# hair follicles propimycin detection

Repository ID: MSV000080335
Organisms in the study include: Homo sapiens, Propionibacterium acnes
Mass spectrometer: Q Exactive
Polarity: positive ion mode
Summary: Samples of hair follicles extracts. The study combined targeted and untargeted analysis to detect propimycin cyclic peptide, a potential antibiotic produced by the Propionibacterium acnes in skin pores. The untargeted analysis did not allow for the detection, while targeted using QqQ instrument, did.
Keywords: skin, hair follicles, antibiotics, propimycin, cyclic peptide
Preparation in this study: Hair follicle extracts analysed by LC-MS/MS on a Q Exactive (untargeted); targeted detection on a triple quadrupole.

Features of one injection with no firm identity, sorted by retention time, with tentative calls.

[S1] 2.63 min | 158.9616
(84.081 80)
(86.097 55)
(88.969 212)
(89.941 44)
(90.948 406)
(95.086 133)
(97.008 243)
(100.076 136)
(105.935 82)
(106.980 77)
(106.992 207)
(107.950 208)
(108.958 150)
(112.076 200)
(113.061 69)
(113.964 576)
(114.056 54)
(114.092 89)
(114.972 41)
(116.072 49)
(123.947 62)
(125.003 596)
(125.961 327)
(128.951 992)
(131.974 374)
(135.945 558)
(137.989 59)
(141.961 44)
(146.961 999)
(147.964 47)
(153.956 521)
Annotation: Reads as inorganic or metal-containing ion. Estimated probability 0.80.

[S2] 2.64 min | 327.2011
(89.060 999) C4H9O2+ (piece *CCOCCO)
(98.984 133)
(133.086 665) C6H13O3+ (piece *CCOCCOCCO)
(177.115 117)
Annotation: [M+H]+ of C14H30O8, probably heptaethylene glycol, OCCOCCOCCOCCOCCOCCOCCO. Class: Organooxygen compounds. This scan alone may not settle the call. Estimated probability 0.89.
Ranked candidates for C14H30O8 [M+H]+: heptaethylene glycol, OCCOCCOCCOCCOCCOCCOCCO, p=89% | other, p=11%

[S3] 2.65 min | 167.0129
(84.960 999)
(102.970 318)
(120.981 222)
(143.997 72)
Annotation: Reads as inorganic or metal-containing ion. Estimated probability 0.80.

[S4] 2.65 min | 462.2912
(87.044 76) C4H7O2+
(89.060 999) C4H9O2+
(90.063 54)
(101.060 211) C5H9O2+
(133.086 771) C6H13O3+
(134.089 55)
(145.086 239) C7H13O3+
(177.112 146) C8H17O4+
(189.112 64) C9H17O4+
(195.123 86) C8H19O5+
(207.123 42) C9H19O5+
(239.149 55) C10H23O6+
(445.264 275) C19H41O11+ (loss of NH3)
(446.268 72)
Annotation: Tentatively OCCOCCOCCOCCOCCOCCOCCOCCOCCOCO or a related isomer (C19H40O11, [M+NH4]+). Estimated probability 0.50.
Ranked candidates for C19H40O11 [M+NH4]+: OCCOCCOCCOCCOCCOCCOCCOCCOCC(O)CO (in silico), p=8% | OCCOCCOCCOCCOCCOCCOCCOCCOCCOCO, p=3% | other, p=89%

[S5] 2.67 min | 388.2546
(89.060 999) C4H9O2+ (piece *CCOCCO)
(90.063 52)
(133.086 705) C6H13O3+ (piece *CCOCCOCCO)
(134.091 45)
(177.112 203) C8H17O4+ (piece *CCOCCOCCOCCO)
(371.228 248) C16H35O9+ (loss of NH3)
(372.231 58)
Annotation: [M+NH4]+ of C16H34O9, probably Octaethylene glycol, OCCOCCOCCOCCOCCOCCOCCOCCO. Class: Organooxygen compounds. Estimated probability 0.90.
Ranked candidates for C16H34O9 [M+NH4]+: Octaethylene glycol, OCCOCCOCCOCCOCCOCCOCCOCCO, p=90% | other, p=10%

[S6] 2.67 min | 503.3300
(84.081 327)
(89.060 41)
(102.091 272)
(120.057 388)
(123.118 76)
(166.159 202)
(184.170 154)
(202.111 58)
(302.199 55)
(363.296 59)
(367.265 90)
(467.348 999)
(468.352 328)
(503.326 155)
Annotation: By mass alone: 166.159 C11H20N+, 102.091 C5H12NO+, 84.081 C5H10N+. Often a marker: 84.081 (lysine or pipecolate immonium); isomers are possible. Formula: undetermined. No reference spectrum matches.

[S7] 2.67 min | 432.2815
(87.044 71) C4H7O2+
(89.060 999) C4H9O2+ (piece *CCOCCO)
(123.118 121)
(133.086 826) C6H13O3+ (piece *CCOCCOCCO)
(134.090 40)
(143.096 43)
(177.112 266) C8H17O4+ (piece *CCOCCOCCOCCO)
(202.107 176) C9H16NO4+
(216.126 107)
(415.255 203) C18H39O10+ (loss of NH3)
Annotation: [M+NH4]+ of C18H38O10, probably Nonaethylene glycol, OCCOCCOCCOCCOCCOCCOCCOCCOCCO. Estimated probability 0.85.
Ranked candidates for C18H38O10 [M+NH4]+: Nonaethylene glycol, OCCOCCOCCOCCOCCOCCOCCOCCOCCO, p=85% | other, p=15%

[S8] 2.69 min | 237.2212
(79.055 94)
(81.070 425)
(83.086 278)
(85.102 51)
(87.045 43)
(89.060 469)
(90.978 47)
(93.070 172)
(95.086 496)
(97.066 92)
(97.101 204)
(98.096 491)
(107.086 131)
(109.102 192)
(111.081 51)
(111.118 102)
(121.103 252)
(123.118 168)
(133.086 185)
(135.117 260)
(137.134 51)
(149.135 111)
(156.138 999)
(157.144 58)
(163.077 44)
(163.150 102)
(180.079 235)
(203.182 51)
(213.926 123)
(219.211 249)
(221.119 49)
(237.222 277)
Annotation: Composition C16H29O+; not identified further. This scan alone may not settle the call.

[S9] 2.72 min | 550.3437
(87.044 94) C4H7O2+
(89.060 999) C4H9O2+
(90.063 45)
(101.060 136) C5H9O2+
(133.086 920) C6H13O3+
(134.089 72)
(145.086 135) C7H13O3+
(177.112 215) C8H17O4+
(189.112 78) C9H17O4+
(195.123 50) C8H19O5+
(239.149 47) C10H23O6+
(533.317 175) C23H49O13+ (loss of NH3)
(534.321 58)
Annotation: Tentatively OCCOCCOCCOCC(COCCOCCO)(COCCOCCO)COCCOCCO or a related isomer (C23H48O13, [M+NH4]+). Estimated probability 0.51.

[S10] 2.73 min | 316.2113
(81.070 185) C6H9+
(83.050 46) C5H7O+
(84.082 102) C5H10N+
(95.086 82) C7H11+
(102.091 999) C5H12NO+
(123.117 370)
(124.122 41)
(129.056 140)
(135.080 248) C9H11O+
(143.096 101)
(145.051 84)
(147.067 94)
(165.077 91)
(202.107 149) C9H16NO4+
(216.123 245) C10H18NO4+
(316.212 749) precursor
Annotation: Ion formula probably C16H30NO5+. Estimated probability 0.58.
Ranked candidates for C16H29NO5 [M+H]+: COC(=O)CCC(=O)OCCN1C(C)(C)CC(O)CC1(C)C, p=39% | other, p=61%

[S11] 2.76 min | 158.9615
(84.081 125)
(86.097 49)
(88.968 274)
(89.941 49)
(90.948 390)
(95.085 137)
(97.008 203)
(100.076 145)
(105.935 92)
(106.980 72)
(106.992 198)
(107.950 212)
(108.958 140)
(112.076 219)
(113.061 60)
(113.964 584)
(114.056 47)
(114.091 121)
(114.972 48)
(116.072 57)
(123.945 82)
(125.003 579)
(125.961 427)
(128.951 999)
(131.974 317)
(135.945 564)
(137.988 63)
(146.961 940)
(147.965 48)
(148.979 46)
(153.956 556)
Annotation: Reads as inorganic or metal-containing ion. Estimated probability 0.80.

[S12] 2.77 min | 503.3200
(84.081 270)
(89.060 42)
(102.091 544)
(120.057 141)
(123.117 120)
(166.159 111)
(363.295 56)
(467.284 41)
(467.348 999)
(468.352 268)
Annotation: Ion formula probably C21H47N2O11+. Another ion of the same compound would help confirm this. Some main peaks are unassigned, so the spectrum may be mixed.

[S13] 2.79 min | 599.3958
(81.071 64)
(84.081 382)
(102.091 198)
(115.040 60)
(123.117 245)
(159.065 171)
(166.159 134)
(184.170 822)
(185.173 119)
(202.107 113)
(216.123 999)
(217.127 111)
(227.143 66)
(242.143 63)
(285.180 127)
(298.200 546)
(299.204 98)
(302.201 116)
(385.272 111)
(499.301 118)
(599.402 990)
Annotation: By mass alone: 166.159 C11H20N+, 102.091 C5H12NO+, 84.081 C5H10N+. Often a marker: 84.081 (lysine or pipecolate immonium); isomers are possible. Formula: undetermined. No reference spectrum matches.

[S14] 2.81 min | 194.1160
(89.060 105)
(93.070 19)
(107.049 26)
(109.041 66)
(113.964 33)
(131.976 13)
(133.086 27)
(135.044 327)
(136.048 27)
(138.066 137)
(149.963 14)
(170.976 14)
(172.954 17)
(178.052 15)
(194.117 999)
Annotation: By mass alone: 138.066 C6H8N3O+, 93.070 C7H9+, 89.060 C4H9O2+. Often a marker: 89.060 (polyethylene glycol unit); isomers are possible. Formula: undetermined. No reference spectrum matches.

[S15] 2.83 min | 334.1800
(81.070 65) C6H9+
(120.057 999) C5H11ClN+
(121.061 57)
(122.054 211)
(123.117 197)
(146.073 40) C7H13ClN+
(334.178 165) precursor
Annotation: Likely formula C16H28ClNO4 ([M+H]+, ion C16H29ClNO4+). Estimated probability 0.75.
Ranked candidates for C16H28ClNO4 [M+H]+: CC1(C)CC(OC(=O)CCCC(=O)O)CC(C)(C)N1CCCl (in silico), p=14% | other, p=86%

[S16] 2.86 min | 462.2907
(87.045 111) C4H7O2+
(89.060 999) C4H9O2+
(101.061 226)
(123.118 42)
(133.086 954) C6H13O3+
(134.091 86)
(145.086 200) C7H13O3+
(177.112 219) C8H17O4+
(189.115 84)
(202.109 64)
(207.124 40)
(239.152 73)
(445.264 281) C19H41O11+ (loss of NH3)
(446.277 116)
Annotation: Tentatively OCCOCCOCCOCCOCCOCCOCCOCCOCCOCO or a related isomer (C19H40O11, [M+NH4]+). Estimated probability 0.50.
Ranked candidates for C19H40O11 [M+NH4]+: OCCOCCOCCOCCOCCOCCOCCOCCOCC(O)CO (in silico), p=8% | OCCOCCOCCOCCOCCOCCOCCOCCOCCOCO, p=3% | other, p=89%
